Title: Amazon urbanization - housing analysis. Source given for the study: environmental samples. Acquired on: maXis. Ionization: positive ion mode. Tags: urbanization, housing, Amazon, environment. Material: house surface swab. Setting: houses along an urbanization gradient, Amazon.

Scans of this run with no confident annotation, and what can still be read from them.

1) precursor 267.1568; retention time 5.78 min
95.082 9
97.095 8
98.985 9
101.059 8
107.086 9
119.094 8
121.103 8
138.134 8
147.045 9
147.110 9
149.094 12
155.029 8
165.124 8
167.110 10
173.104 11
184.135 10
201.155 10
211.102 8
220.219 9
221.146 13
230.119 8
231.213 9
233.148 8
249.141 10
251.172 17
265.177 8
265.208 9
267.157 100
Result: Ion formula probably C15H23O4+. This scan alone may not settle the call.

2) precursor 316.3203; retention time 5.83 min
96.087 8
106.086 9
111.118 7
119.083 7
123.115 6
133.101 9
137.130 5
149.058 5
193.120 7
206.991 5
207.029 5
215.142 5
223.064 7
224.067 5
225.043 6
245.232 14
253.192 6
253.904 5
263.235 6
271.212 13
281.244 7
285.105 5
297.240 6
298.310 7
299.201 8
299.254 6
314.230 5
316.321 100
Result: Ion formula probably C19H42NO2+.

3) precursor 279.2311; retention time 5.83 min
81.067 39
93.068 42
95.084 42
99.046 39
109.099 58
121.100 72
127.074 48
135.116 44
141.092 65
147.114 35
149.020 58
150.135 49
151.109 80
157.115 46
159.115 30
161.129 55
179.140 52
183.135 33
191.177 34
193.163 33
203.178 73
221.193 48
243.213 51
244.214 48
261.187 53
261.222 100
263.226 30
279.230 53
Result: Composition C18H31O2+; not identified further. Much of the strong signal is not assigned to this ion.

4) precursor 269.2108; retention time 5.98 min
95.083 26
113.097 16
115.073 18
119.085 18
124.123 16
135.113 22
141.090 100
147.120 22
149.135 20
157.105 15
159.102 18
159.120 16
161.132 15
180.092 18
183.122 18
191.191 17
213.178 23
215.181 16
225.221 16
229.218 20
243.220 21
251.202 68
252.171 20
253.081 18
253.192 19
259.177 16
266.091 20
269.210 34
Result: Ion formula probably C16H29O3+. Much of the strong signal is not assigned to this ion.

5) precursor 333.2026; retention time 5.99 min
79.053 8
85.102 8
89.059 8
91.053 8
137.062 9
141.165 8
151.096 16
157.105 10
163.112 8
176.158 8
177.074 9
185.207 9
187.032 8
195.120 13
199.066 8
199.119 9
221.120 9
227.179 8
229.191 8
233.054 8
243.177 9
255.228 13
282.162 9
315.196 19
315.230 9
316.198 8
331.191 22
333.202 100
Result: Composition C18H30NaO4+; not identified further. Another ion of the same compound would help confirm this.

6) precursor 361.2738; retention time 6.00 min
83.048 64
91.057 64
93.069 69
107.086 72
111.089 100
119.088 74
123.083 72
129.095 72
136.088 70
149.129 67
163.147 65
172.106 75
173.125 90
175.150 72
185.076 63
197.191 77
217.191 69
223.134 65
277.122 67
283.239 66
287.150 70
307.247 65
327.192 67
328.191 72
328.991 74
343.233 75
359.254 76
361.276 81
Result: Ion formula probably C23H37O3+. Much of the strong signal is not assigned to this ion.

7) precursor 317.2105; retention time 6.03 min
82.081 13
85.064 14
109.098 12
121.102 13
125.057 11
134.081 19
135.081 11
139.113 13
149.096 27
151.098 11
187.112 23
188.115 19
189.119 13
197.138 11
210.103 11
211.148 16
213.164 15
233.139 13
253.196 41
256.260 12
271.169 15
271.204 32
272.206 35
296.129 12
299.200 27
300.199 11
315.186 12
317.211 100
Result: Composition C20H29O3+; not identified further.

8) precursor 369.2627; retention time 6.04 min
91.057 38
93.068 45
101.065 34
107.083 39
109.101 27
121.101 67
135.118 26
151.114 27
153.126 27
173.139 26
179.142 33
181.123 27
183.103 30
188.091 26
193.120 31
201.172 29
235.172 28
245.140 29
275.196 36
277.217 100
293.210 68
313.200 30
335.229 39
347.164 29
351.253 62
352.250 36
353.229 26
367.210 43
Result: Ion formula probably C21H37O5+.

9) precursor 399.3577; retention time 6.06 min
107.083 4
115.091 4
137.136 4
177.168 5
179.066 5
199.073 6
210.121 4
223.173 4
225.152 4
226.224 4
227.053 4
227.128 4
233.108 4
272.157 4
273.112 4
276.176 4
277.261 4
296.294 100 C19H38NO+ (C4H9NO2 lost)
297.299 26
299.163 6
329.174 4
329.254 4
337.227 4
339.205 4
357.145 4
379.194 4
391.213 4
399.355 18 precursor
Result: Likely formula C23H46N2O3 ([M+H]+, ion C23H47N2O3+).
Structure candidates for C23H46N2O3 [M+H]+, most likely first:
pendecamaine, CCCCCCCCCCCCCCCC(=O)NCCC[N+](C)(C)CC(=O)[O-] (50%)
not listed (50%)

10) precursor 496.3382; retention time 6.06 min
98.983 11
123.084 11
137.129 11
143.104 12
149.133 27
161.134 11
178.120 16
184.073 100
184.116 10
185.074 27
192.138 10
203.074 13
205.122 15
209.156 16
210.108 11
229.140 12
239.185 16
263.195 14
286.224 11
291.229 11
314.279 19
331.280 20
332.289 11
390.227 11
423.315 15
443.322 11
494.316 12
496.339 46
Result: Composition C24H51NO7P+; not identified further. This scan alone may not settle the call.

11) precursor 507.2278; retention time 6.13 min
95.085 4 C7H11+
99.080 3
105.034 14 C7H5O+ benzoyl
134.097 8 C9H12N+
147.125 3
177.112 5
184.073 7
195.137 3
197.163 3
224.106 18 C15H14NO+ (*C(Cc1ccccc1)NC(=O)c1ccccc1)
225.103 8 C14H13N2O+
238.123 100 C16H16NO+ (*CC(Cc1ccccc1)NC(=O)c1ccccc1)
239.126 18
252.103 8 C16H14NO2+
253.105 4
256.135 27 C16H18NO2+
257.134 12 C20H17+
338.703 3
361.208 3
390.239 3
400.150 4
460.217 3
473.360 5
489.313 4
489.362 4
504.330 6
505.313 4
Result: [M+H]+ of C32H30N2O4, probably Asperphenamate, O=C(NC(COC(=O)C(Cc1ccccc1)NC(=O)c1ccccc1)Cc1ccccc1)c1ccccc1. Likely class: Carboxylic acids and derivatives.
Structure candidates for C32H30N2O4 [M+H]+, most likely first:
Asperphenamate, O=C(NC(COC(=O)C(Cc1ccccc1)NC(=O)c1ccccc1)Cc1ccccc1)c1ccccc1 (89%)
not listed (11%)

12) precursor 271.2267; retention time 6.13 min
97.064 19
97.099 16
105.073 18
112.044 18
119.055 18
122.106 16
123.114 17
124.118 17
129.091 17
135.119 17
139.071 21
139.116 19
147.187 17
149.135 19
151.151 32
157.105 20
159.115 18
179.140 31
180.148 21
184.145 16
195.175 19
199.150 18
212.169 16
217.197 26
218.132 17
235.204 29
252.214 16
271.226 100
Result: Ion formula probably C16H31O3+. This scan alone may not settle the call. Much of the strong signal is not assigned to this ion.

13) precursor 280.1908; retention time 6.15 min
81.071 6 C6H9+ (C10H17NO3 lost)
93.071 3 C7H9+ (C9H17NO3 lost)
95.087 8 C7H11+ (C9H15NO3 lost)
105.077 4
121.101 6 C9H13+ (C7H13NO3 lost)
123.116 9 C9H15+ (C7H11NO3 lost)
129.039 3
149.022 6 C8H5O3+ (C8H21N lost)
151.114 3
165.093 4
177.066 3
177.130 4
195.087 5
195.138 4 C12H19O2+ (C4H7NO lost)
209.151 4
209.171 4
223.073 5
224.129 44 C12H18NO3+ (C4H8 lost)
233.078 4
237.187 3
243.212 7
244.218 5
251.069 11
251.149 3
252.072 10
261.225 9
263.203 6
280.192 100 precursor
Result: Ion formula probably C16H26NO3+.

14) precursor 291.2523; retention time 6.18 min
85.101 10 C6H13+
89.059 37
99.042 10
99.080 18 C6H11O+ (C10H24O3 lost)
99.125 17
105.070 10 C8H9+ (C8H26O4 lost)
107.070 9 C4H11O3+ (C12H24O lost)
108.081 10
111.080 10 C7H11O+ (C9H24O3 lost)
119.088 13
121.096 11
125.057 10
133.085 22
141.160 10
147.118 10 C11H15+ (C5H20O4 lost)
151.097 100 C6H15O4+ (C10H20 lost)
172.096 9
176.992 9
185.192 9
201.122 10
209.013 9
223.137 11
224.133 10
233.115 9
263.071 9
285.142 10
289.211 10
291.251 29 precursor
Result: Ion formula probably C16H35O4+.
Structure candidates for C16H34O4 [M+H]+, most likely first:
2-[2-(2-decoxyethoxy)ethoxy]ethanol, CCCCCCCCCCOCCOCCOCCO (30%)
2-[2-[2-(2-methylnonoxy)ethoxy]ethoxy]ethanol, CCCCCCCC(C)COCCOCCOCCO (4%)
2-[2-[2-(3-methylnonoxy)ethoxy]ethoxy]ethanol, CCCCCCC(C)CCOCCOCCOCCO (4%)
not listed (62%)

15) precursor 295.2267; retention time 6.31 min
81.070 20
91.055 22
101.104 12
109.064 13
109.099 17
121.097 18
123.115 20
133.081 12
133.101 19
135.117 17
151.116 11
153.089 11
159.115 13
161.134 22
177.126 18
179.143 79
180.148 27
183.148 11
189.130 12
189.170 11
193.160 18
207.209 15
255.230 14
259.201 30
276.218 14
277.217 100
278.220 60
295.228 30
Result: Composition C18H31O3+; not identified further.

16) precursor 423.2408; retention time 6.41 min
99.008 21 C4H3O3+
101.022 22
113.134 29 C8H17+
127.111 19 C8H15O+
133.084 9
146.982 15
149.021 23
155.108 6
163.144 7
180.979 37 C4H5O6S+
181.983 8
189.113 11 C9H17O4+
195.122 9 C8H19O5+
198.991 100 C4H7O7S+
199.992 12
200.987 15
221.054 11
244.173 7
251.134 7
269.135 7
279.161 10 C13H27O4S+ (C7H12O3 lost)
295.155 6 C13H27O5S+ (C7H12O2 lost)
314.722 8
321.148 18
342.276 7
387.221 6 C20H35O5S+ (2 H2O lost)
421.232 46
421.334 7
Result: Tentatively Docusate, CCCCC(CC)COC(=O)CC(C(=O)OCC(CC)CCCC)S(=O)(=O)O (C20H38O7S, [M+H]+). Likely class: Fatty Acyls.
Structure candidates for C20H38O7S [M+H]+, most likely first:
Docusate, CCCCC(CC)COC(=O)CC(C(=O)OCC(CC)CCCC)S(=O)(=O)O (56%)
1,4-dioctoxy-1,4-dioxobutane-2-sulfonic acid, CCCCCCCCOC(=O)CC(C(=O)OCCCCCCCC)S(=O)(=O)O (6%)
not listed (38%)

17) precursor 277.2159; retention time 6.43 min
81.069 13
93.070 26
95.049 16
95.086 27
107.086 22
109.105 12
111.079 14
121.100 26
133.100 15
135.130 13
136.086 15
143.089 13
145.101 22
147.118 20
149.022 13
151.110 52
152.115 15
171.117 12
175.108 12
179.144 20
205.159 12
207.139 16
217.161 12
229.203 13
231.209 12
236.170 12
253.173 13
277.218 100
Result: Ion formula probably C18H29O2+.

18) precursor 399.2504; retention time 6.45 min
83.081 11
97.064 6 C6H9O+
101.097 9 C6H13O+
119.090 10
122.104 7
137.131 7 C10H17+
143.010 11 C2H8O5P+
143.085 7 C11H11+
147.040 7
147.067 8
149.132 8 C11H17+
150.940 8
161.127 7
168.075 6
175.146 6
177.127 7 C12H17O+
199.073 31 C6H16O5P+
201.150 7 C11H21O3+ (C7H19O4P lost)
227.134 12
255.139 6
299.162 100 C12H28O6P+ (C6H12O lost)
300.161 16
301.169 8
323.264 7
354.016 7
381.265 7
383.326 6
399.252 90 precursor
Result: Tentatively Tri(butoxyethyl)phosphate, CCCCOCCOP(=O)(OCCOCCCC)OCCOCCCC or a related isomer (C18H39O7P, [M+H]+). Likely class: Organic phosphoric acids and derivatives.
Structure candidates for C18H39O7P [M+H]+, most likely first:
Tri(butoxyethyl)phosphate, CCCCOCCOP(=O)(OCCOCCCC)OCCOCCCC (63%)
tris[1-(2-methylpropoxy)ethyl] phosphate, CC(C)COC(C)OP(=O)(OC(C)OCC(C)C)OC(C)OCC(C)C (10%)
not listed (27%)

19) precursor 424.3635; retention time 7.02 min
85.100 9 C6H13+
89.059 10
90.062 5
109.104 5
133.087 27
134.091 11
169.195 8 C12H25+
177.111 11
210.144 5
213.226 5
224.098 5
229.134 5
239.149 24 C10H23O6+ (C12H27N lost)
240.148 7
243.198 5
257.252 8
258.174 5
266.195 5 C12H28NO5+ (C10H22O lost)
296.102 5
302.288 5
363.311 10 C20H43O5+ (C2H7NO lost)
404.757 5
407.335 100 C22H47O6+ (NH3 lost)
407.398 6
408.340 36
409.333 9
422.273 5
424.363 16 precursor
Result: [M+NH4]+ of C22H46O6; probably Laureth-5, CCCCCCCCCCCCOCCOCCOCCOCCOCCO or a near isomer.
Structure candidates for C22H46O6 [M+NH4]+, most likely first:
Laureth-5, CCCCCCCCCCCCOCCOCCOCCOCCOCCO (75%)
CCCCCCCCC(C)CCOCCOCCOCCOCCOCCO (3%)
not listed (22%)
